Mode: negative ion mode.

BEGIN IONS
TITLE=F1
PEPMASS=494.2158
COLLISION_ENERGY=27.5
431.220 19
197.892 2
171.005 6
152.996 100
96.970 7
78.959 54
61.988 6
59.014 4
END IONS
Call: Ion C21H37NO10P-, likely [M-H]- of C21H38NO10P; structure open. Class: Glycerophospholipids. Estimated probability 0.83.
Assigned peaks: 78.959 O3P-; 96.970 H2O4P-; 152.996 C3H6O5P-

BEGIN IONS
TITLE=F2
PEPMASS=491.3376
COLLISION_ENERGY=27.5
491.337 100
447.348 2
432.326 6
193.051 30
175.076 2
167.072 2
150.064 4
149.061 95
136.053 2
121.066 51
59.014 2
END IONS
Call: Ion formula probably C29H47O6-. Estimated probability 0.72.
Assigned peaks: 121.066 C8H9O-; 149.061 C9H9O2-; 193.051 C10H9O4-; 491.337 C29H47O6- precursor

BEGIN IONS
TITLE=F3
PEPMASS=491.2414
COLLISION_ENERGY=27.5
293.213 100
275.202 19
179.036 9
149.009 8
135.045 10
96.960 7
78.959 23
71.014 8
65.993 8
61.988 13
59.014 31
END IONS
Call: Fragments with one fitting formula: 71.014 C3H3O2-, 59.014 C2H3O2-. Formula: undetermined. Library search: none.

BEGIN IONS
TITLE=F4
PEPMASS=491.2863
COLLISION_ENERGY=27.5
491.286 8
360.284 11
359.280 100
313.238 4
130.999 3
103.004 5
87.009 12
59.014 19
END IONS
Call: Ion C24H43O10-, likely [M-H]- of C24H44O10; structure open.

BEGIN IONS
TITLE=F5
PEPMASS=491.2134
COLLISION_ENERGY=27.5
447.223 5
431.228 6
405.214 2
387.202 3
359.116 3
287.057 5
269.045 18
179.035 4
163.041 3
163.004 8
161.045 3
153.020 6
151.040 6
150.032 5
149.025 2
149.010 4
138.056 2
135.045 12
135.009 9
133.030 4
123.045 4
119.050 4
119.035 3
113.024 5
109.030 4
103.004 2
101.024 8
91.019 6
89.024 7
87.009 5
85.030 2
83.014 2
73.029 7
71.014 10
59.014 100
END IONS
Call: Ion C22H35O12-, likely [M-H]- of C22H36O12; structure open. Estimated probability 0.88.
Assigned peaks: 59.014 C2H3O2-; 71.014 C3H3O2-; 73.029 C3H5O2-; 87.009 C3H3O3-; 89.024 C3H5O3-; 101.024 C4H5O3-; 113.024 C5H5O3-; 133.030 C8H5O2-; 135.045 C8H7O2-; 151.040 C8H7O3-; 153.020 C7H5O4-; 179.035 C9H7O4-; 269.045 C15H9O5-

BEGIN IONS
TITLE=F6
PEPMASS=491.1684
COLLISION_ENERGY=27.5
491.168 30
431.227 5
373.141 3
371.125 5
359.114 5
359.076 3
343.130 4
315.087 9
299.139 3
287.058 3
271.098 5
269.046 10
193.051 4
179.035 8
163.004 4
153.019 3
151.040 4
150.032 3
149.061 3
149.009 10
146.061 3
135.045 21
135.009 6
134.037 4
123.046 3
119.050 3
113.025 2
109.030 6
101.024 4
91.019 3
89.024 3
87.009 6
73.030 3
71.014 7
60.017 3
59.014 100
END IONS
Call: Fragments with one fitting formula: 109.030 C6H5O2-, 87.009 C3H3O3-, 71.014 C3H3O2-, 59.014 C2H3O2-. Tentative formulas, best first: C23H27N2O10-, score 0.09. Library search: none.

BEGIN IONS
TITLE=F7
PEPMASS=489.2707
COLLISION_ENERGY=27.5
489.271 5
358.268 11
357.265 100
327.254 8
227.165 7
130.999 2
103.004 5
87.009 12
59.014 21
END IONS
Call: Ion C24H41O10-, likely [M-H]- of C24H42O10; structure open.

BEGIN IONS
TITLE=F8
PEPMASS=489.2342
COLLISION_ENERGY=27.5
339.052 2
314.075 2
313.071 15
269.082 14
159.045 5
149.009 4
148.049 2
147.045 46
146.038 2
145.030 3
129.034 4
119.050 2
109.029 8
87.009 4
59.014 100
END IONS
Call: Ion formula probably C23H37O11-. Estimated probability 0.82.
Assigned peaks: 59.014 C2H3O2-; 109.029 C6H5O2-; 129.034 C9H5O-; 147.045 C9H7O2-; 159.045 C10H7O2-

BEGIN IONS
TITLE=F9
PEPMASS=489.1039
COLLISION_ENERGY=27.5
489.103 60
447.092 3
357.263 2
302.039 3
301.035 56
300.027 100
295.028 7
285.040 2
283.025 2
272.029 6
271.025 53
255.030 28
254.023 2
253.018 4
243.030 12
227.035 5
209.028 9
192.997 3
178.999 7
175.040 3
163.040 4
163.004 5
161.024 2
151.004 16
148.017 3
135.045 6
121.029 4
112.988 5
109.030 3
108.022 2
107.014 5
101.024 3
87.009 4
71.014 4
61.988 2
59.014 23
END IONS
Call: Tentatively CC(=O)OC1C(C)OC(Oc2c(-c3ccc(O)c(O)c3)oc3cc(O)cc(O)c3c2=O)C(O)C1O or a related isomer (C23H22O12, [M-H]-). Class: Flavonoids. Estimated probability 0.53.
Assigned peaks: 59.014 C2H3O2-; 87.009 C3H3O3-; 112.988 C4HO4-; 121.029 C7H5O2-; 135.045 C8H7O2-; 227.035 C13H7O4-; 243.030 C13H7O5-; 300.027 C15H8O7-•; 489.103 C23H21O12- precursor

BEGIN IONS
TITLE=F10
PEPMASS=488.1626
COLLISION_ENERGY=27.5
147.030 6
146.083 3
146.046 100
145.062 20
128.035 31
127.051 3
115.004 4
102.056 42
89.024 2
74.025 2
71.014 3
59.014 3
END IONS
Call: Fragments with one fitting formula: 147.030 C5H7O5-, 146.046 C5H8NO4-, 145.062 C5H9N2O3-, 128.035 C5H6NO3-, 102.056 C4H8NO2-. Tentative formulas, best first: C20H31N3O7PS-, score 0.15. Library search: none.

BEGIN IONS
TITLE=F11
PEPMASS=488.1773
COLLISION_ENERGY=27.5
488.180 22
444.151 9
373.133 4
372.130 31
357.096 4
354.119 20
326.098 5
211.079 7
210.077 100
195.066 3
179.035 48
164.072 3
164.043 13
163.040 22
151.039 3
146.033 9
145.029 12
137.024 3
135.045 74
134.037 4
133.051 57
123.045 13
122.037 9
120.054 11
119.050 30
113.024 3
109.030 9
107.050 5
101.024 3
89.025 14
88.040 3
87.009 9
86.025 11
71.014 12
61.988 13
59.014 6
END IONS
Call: Fragments with one fitting formula: 133.051 C5H9O4-, 123.045 C7H7O2-, 109.030 C6H5O2-, 89.025 C3H5O3-, 87.009 C3H3O3-, 86.025 C3H4NO2-, 71.014 C3H3O2-, 59.014 C2H3O2-. Formula: undetermined. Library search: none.

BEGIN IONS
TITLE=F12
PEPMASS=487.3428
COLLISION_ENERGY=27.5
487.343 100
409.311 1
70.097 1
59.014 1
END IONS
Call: Ion C30H47O5-, likely [M-H]- of C30H48O5; structure open. Estimated probability 0.70.
Assigned peaks: 59.014 C2H3O2-; 409.311 C28H41O2- (C2H6O3 lost); 487.343 C30H47O5- precursor

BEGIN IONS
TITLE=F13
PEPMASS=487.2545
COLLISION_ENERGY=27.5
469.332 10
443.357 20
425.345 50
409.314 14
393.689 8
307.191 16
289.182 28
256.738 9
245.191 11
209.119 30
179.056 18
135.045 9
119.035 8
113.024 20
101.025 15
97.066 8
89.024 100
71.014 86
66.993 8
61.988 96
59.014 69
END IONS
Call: Losses from the precursor: C6H12O6 to 307.191. Fragments with one fitting formula: 113.024 C5H5O3-, 101.025 C4H5O3-, 97.066 C6H9O-, 89.024 C3H5O3-, 71.014 C3H3O2-, 59.014 C2H3O2-. Commonly read as 113.024 (hexuronic acid or hexose fragment), 89.024 (lactate), though other structures fit. Formula: undetermined. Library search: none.

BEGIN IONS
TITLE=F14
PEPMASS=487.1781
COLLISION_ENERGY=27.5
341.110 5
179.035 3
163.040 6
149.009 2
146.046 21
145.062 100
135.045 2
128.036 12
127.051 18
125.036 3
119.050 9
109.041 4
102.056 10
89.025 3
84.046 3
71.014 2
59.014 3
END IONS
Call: Fragments with one fitting formula: 146.046 C5H8NO4-, 145.062 C5H9N2O3-, 128.036 C5H6NO3-, 127.051 C5H7N2O2-, 119.050 C8H7O-, 102.056 C4H8NO2-. Formula: undetermined. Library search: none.

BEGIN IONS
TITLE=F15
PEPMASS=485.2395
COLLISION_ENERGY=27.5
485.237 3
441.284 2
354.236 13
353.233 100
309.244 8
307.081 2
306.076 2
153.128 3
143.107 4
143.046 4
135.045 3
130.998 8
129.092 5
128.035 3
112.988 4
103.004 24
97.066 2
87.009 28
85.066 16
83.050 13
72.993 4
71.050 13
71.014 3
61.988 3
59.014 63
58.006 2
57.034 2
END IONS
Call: Ion C24H37O10-, likely [M-H]- of C24H38O10; structure open. Estimated probability 0.93.
Assigned peaks: 59.014 C2H3O2-; 71.050 C4H7O-; 83.050 C5H7O-; 85.066 C5H9O-; 87.009 C3H3O3-; 103.004 C3H3O4-; 129.092 C7H13O2-; 130.998 C4H3O5-; 309.244 C19H33O3- (C5H4O7 lost); 485.237 C24H37O10- precursor

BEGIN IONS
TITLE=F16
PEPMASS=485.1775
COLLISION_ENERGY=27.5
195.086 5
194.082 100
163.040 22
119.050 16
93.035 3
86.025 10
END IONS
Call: Fragments with one fitting formula: 119.050 C8H7O-, 86.025 C3H4NO2-. Formula: undetermined. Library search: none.

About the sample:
Source given for the study: Pterocarpus macrocarpus
Mass spectrometer: Q Exactive
Data set: Reference metabolome of Pterocarpus macrocarpus, several tissues, redundant spectra removed
